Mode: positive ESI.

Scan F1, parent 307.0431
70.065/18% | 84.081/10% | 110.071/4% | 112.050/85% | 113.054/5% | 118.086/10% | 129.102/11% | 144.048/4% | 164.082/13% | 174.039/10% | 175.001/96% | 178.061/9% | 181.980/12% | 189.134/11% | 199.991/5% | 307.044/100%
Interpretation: [M+K]+ of C10H12N4O5; best candidate, uncertain: Inosine, O=c1nc[nH]c2c1ncn2C1OC(CO)C(O)C1O. Another ion of the same compound would help confirm this. Observed at 16 s.
Assigned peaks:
70.065 = C4H8N+
84.081 = C5H10N+
110.071 = C5H8N3+
112.050 = C4H6N3O+
164.082 = C8H10N3O+
175.001 = C5H4KN4O+
178.061 = C8H8N3O2+
307.044 = C10H12KN4O5+ precursor

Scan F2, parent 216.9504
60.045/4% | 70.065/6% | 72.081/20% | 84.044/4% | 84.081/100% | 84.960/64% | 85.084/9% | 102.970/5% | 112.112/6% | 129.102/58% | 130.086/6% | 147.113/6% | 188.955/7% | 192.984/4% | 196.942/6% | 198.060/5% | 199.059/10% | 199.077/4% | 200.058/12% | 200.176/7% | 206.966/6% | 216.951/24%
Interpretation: Reads as inorganic or metal-containing ion. A better scan would help confirm this. Observed at 13 s.

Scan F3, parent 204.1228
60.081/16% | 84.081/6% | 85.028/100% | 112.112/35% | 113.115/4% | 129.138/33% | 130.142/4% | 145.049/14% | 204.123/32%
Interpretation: Tentatively Acetylcarnitine, CC(=O)OC(CC(=O)O)C[N+](C)(C)C or a related isomer (C9H18NO4, [M]+). Observed at 16 s.
Assigned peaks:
60.081 = C3H10N+
84.081 = C5H10N+
85.028 = C4H5O2+
112.112 = C7H14N+ (C2H4O4 lost)
145.049 = C6H9O4+ (C3H9N lost)
204.123 = C9H18NO4+ precursor
Ranked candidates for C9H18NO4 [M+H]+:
Acetylcarnitine, CC(=O)OC(CC(=O)O)C[N+](C)(C)C (0.30)
not listed (0.70)

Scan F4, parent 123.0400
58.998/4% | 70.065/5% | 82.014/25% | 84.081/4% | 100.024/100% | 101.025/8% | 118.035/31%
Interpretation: Probably not a sample metabolite as such: magnesium adduct ion, MgC4H7N2O+. Observed at 13 s.

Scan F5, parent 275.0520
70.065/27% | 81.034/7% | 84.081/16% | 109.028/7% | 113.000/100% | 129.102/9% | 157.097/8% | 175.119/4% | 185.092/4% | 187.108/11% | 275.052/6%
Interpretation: Neutral losses: C6H10O5 to 113.000. Small ions: 109.028 C6H5O2+, 81.034 C5H5O+, 70.065 C4H8N+. Often a marker: 70.065 (proline immonium); isomers are possible. Observed at 19 s.

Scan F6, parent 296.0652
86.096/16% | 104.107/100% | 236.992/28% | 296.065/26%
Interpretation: [M+K]+ of C8H20NO6P, probably Glycero-3-phosphocholine, C[N+](C)(C)CCOP(=O)([O-])OCC(O)CO. Observed at 16 s.
Assigned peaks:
86.096 = C5H12N+
104.107 = C5H14NO+ choline
236.992 = C5H11KO6P+ from *CCOP(=O)([O-])OCC(O)CO
296.065 = C8H20KNO6P+ precursor
Ranked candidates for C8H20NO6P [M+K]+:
Glycero-3-phosphocholine, C[N+](C)(C)CCOP(=O)([O-])OCC(O)CO (0.87)
not listed (0.13)

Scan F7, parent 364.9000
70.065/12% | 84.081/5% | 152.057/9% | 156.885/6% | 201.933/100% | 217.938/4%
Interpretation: Reads as inorganic or metal-containing ion. A better scan would help confirm this. Observed at 17 s.

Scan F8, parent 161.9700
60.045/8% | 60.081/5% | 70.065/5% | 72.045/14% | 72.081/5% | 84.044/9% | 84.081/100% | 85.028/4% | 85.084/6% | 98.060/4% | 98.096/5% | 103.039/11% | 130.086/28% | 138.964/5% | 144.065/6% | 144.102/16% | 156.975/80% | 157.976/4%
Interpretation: Reads as inorganic or metal-containing ion. A better scan would help confirm this. Observed at 13 s.

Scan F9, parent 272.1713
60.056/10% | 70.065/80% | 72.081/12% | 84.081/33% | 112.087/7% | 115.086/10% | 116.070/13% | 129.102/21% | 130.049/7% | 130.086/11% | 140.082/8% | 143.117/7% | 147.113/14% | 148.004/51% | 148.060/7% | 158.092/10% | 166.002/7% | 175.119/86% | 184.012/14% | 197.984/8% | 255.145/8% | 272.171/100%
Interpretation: Tentatively Prolylarginine, N=C(N)NCCCC(NC(=O)C1CCCN1)C(=O)O or a related isomer (C11H21N5O3, [M+H]+). Observed at 16 s.
Assigned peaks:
70.065 = C4H8N+
72.081 = C4H10N+
84.081 = C5H10N+
112.087 = C5H10N3+
115.086 = C5H11N2O+
116.070 = C5H10NO2+
129.102 = C6H13N2O+
130.049 = C5H8NO3+
130.086 = C6H12NO2+
140.082 = C6H10N3O+
143.117 = C7H15N2O+
147.113 = C6H15N2O2+
158.092 = C6H12N3O2+
175.119 = C6H15N4O2+ (C5H7NO lost)
255.145 = C11H19N4O3+ (NH3 lost)
272.171 = C11H22N5O3+ precursor
Ranked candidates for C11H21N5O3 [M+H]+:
Prolylarginine, N=C(N)NCCCC(NC(=O)C1CCCN1)C(=O)O (0.30)
NC(N)=NCCCC(N)C(=O)N1CCCC1C(=O)O (0.13)
not listed (0.57)

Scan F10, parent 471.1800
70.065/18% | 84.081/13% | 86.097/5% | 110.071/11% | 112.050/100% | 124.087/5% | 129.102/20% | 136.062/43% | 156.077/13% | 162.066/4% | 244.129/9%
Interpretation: Small ions: 136.062 C5H6N5+, 129.102 C6H13N2O+, 124.087 C6H10N3+, 112.050 C4H6N3O+, 110.071 C5H8N3+, 84.081 C5H10N+, 70.065 C4H8N+. Often a marker: 136.062 (protonated adenine), 70.065 (proline immonium); isomers are possible. Observed at 20 s.

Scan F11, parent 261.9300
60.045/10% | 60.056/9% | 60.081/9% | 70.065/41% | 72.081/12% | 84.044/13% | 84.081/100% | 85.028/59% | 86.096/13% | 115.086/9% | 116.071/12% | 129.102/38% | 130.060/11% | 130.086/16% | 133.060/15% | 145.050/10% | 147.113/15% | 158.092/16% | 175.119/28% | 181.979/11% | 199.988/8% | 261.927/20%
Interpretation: Small ions: 60.081 C3H10N+, 60.045 C2H6NO+. Observed at 15 s.

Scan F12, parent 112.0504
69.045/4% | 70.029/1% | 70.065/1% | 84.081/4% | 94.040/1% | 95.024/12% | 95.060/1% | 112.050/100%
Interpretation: [M+H]+ of C4H5N3O, probably Cytosine, N=c1ccnc(O)[nH]1. Observed at 17 s.
Assigned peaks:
69.045 = C3H5N2+ (HNCO lost)
70.029 = C3H4NO+ (CH2N2 lost)
94.040 = C4H4N3+ (H2O lost)
95.024 = C4H3N2O+ (NH3 lost)
112.050 = C4H6N3O+ precursor
Ranked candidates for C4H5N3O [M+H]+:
Cytosine, N=c1ccnc(O)[nH]1 (0.76)
not listed (0.24)

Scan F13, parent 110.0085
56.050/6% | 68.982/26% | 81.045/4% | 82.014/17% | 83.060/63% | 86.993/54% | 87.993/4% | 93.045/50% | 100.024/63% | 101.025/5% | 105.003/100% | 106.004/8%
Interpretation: Probably not a sample metabolite as such: magnesium adduct ion, MgC3H4NO2+. Observed at 13 s.

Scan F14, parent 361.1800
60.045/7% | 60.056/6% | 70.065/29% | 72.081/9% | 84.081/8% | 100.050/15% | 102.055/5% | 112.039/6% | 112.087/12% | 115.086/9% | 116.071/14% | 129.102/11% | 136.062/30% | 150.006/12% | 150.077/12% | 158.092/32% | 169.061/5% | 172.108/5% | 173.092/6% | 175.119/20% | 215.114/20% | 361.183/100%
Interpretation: Small ions: 173.092 C7H13N2O3+, 172.108 C7H14N3O2+, 169.061 C7H9N2O3+, 158.092 C6H12N3O2+, 150.077 C6H8N5+, 136.062 C5H6N5+, 129.102 C6H13N2O+, 116.071 C5H10NO2+, 115.086 C5H11N2O+, 112.087 C5H10N3+, 112.039 C5H6NO2+, 102.055 C4H8NO2+, 100.050 C3H6N3O+, 84.081 C5H10N+, 72.081 C4H10N+, 70.065 C4H8N+, 60.045 C2H6NO+. Often a marker: 136.062 (protonated adenine), 84.081 (lysine or pipecolate immonium), 70.065 (proline immonium); isomers are possible. Observed at 19 s.

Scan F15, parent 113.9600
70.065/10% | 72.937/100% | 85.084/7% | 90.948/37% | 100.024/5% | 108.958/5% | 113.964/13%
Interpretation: Reads as inorganic or metal-containing ion. Observed at 13 s.

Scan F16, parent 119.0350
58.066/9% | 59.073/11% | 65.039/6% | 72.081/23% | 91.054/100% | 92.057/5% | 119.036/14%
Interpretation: Composition C5H3N4+; not identified further. Another ion of the same compound would help confirm this. Observed at 20 s.

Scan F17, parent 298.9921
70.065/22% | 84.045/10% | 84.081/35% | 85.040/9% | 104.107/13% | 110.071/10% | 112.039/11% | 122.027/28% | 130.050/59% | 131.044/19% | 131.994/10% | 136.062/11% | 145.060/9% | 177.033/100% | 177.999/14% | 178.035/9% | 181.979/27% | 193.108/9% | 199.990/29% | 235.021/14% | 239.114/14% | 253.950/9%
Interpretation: Small ions: 85.040 C3H5N2O+, 84.081 C5H10N+, 84.045 C4H6NO+, 70.065 C4H8N+. Often a marker: 84.081 (lysine or pipecolate immonium), 70.065 (proline immonium); isomers are possible. Observed at 19 s.

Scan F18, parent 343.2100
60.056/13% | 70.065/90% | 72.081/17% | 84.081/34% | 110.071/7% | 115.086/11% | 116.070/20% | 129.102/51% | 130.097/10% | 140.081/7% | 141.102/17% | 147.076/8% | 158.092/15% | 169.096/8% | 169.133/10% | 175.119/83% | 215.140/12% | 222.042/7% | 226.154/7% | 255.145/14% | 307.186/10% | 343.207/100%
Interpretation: Tentatively alanylprolylarginine, CC(N)C(=O)N1CCCC1C(=O)NC(CCCN=C(N)N)C(=O)O or a related isomer (C14H26N6O4, [M+H]+). Observed at 20 s.
Assigned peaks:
70.065 = C4H8N+
72.081 = C4H10N+
84.081 = C5H10N+
110.071 = C5H8N3+
115.086 = C5H11N2O+
116.070 = C5H10NO2+
129.102 = C6H13N2O+
130.097 = C5H12N3O+
140.081 = C6H10N3O+
141.102 = C7H13N2O+
147.076 = C5H11N2O3+
158.092 = C6H12N3O2+
169.096 = C8H13N2O2+
169.133 = C9H17N2O+
175.119 = C6H15N4O2+
215.140 = C10H19N2O3+
226.154 = C11H20N3O2+
255.145 = C11H19N4O3+ (C3H8N2O lost)
307.186 = C14H23N6O2+ (2 H2O lost)
343.207 = C14H27N6O4+ precursor
Ranked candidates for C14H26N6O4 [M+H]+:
alanylprolylarginine, CC(N)C(=O)N1CCCC1C(=O)NC(CCCN=C(N)N)C(=O)O (0.55)
not listed (0.45)

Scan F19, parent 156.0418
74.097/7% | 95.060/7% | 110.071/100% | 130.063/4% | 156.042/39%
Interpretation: Reads as inorganic or metal-containing ion. A better scan would help confirm this. Observed at 15 s.

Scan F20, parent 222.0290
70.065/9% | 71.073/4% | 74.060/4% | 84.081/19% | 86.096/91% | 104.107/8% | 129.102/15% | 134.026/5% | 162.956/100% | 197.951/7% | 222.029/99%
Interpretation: [M+K]+ of C5H14NO4P, probably Phosphocholine, C[N+](C)(C)CCOP(=O)([O-])O. Observed at 16 s.
Assigned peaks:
70.065 = C4H8N+
74.060 = C3H8NO+
84.081 = C5H10N+
86.096 = C5H12N+
104.107 = C5H14NO+ choline
162.956 = C2H5KO4P+ (C3H9N lost)
222.029 = C5H14KNO4P+ precursor
Ranked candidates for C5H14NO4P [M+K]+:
Phosphocholine, C[N+](C)(C)CCOP(=O)([O-])O (0.89)
not listed (0.11)

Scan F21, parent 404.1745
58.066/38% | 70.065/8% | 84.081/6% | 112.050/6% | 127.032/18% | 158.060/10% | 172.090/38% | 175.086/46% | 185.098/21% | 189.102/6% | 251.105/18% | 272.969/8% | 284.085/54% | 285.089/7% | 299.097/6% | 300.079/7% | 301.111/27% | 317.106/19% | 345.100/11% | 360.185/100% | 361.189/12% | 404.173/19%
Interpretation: Neutral losses: CO2 to 360.185, C3H9N to 345.100. Small ions: 112.050 C4H6N3O+, 84.081 C5H10N+, 70.065 C4H8N+, 58.066 C3H8N+. Tentative formulas, best first: C19H26N5O3S+, score 0.21. Observed at 21 s.

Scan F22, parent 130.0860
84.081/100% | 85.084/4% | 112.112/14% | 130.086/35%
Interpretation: [M+H]+ of C6H11NO2; best candidate, uncertain: Pipecolic acid, O=C(O)C1CCCCN1. Likely class: Carboxylic acids and derivatives. Observed at 13 s.
Assigned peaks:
84.081 = C5H10N+ (CH2O2 lost)
130.086 = C6H12NO2+ precursor
Ranked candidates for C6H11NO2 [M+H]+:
Pipecolic acid, O=C(O)C1CCCCN1 (0.61)
not listed (0.39)

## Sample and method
Organism or sample type: Mus musculus
Mass spectrometer: Q Exactive
Preparation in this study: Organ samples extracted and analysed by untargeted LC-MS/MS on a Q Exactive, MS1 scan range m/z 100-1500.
Sex: female
Data set: ABX 3D Mouse Plates 22-28
Keywords: 3DMouse
